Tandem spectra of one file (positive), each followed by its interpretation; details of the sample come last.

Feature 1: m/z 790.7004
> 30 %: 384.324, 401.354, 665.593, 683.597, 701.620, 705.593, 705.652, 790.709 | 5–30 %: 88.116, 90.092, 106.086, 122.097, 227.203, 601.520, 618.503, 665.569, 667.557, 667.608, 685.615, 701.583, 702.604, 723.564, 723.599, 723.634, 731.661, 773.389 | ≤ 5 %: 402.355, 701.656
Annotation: Low-mass fragments fit 106.086 C4H12NO2+, 90.092 C4H12NO+. tR 786 s.

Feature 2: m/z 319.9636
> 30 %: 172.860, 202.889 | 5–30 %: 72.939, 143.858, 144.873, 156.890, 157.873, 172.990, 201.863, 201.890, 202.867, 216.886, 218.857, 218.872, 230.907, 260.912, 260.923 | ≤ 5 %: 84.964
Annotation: Reads as inorganic or metal-containing ion. A better scan would help confirm this. Confidence 0.75. tR 858 s.

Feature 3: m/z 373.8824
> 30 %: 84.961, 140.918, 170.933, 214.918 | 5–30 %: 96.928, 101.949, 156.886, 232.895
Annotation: Reads as inorganic or metal-containing ion. Confidence 0.80. tR 851 s.

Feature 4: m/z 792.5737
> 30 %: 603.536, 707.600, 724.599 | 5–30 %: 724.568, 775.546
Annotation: Best ion formula, uncertain: C42H83NO10P+. Confidence 0.70. tR 806 s.
Peak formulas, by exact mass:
  m/z 603.536 C39H71O4+
  m/z 775.546 C42H80O10P+ loss of NH3

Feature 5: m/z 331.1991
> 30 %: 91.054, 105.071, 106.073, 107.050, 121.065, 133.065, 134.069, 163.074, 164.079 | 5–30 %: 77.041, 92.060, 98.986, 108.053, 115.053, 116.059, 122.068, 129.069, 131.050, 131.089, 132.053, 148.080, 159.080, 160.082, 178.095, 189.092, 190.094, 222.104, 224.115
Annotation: Low-mass fragments fit 105.071 C8H9+. tR 765 s.

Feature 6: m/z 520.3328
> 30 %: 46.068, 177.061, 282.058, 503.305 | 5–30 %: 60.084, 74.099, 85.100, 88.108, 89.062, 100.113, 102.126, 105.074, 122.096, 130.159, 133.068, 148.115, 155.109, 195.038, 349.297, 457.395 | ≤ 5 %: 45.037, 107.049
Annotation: Losses from the precursor: NH3 to 503.305. Low-mass fragments fit 130.159 C8H20N+, 102.126 C6H16N+, 100.113 C6H14N+, 85.100 C6H13+. tR 782 s.

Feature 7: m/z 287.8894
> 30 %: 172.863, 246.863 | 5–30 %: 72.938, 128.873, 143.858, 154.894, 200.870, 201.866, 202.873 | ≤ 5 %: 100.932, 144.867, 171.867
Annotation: Reads as inorganic or metal-containing ion. Confidence 0.80. tR 856 s.

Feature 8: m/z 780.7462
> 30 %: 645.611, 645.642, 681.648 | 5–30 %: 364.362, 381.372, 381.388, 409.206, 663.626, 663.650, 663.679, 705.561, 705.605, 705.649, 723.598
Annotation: Best ion formula, uncertain: C49H98NO5+. tR 795 s.

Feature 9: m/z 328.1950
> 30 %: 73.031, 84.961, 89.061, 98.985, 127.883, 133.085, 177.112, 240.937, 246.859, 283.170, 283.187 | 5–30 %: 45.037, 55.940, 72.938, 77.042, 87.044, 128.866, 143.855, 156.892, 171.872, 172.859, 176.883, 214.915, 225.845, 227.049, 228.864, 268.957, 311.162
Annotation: Low-mass fragments fit 89.061 C4H9O2+, 87.044 C4H7O2+. tR 859 s.

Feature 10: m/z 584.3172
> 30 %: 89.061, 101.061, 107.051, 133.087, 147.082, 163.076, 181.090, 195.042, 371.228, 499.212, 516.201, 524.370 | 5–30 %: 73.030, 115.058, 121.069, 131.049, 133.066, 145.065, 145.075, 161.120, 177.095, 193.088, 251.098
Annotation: Low-mass fragments fit 101.061 C5H9O2+, 89.061 C4H9O2+. tR 809 s.

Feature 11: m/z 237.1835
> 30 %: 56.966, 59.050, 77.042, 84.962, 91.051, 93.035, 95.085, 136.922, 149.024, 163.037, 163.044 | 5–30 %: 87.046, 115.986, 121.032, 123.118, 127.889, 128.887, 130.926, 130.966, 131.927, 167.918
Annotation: Low-mass fragments fit 59.050 C3H7O+. tR 902 s.

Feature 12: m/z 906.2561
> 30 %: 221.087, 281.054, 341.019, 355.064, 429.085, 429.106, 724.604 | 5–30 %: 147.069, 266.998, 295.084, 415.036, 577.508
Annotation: Reads as siloxane background ion. Confidence 0.95. tR 807 s.

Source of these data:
Source given for the study: unidentified soil organisms
Instrument: TripleTOF 5600
Study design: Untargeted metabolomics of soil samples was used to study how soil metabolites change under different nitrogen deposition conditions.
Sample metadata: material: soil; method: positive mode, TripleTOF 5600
Title: Nitrogen deposition soil samples
Accession: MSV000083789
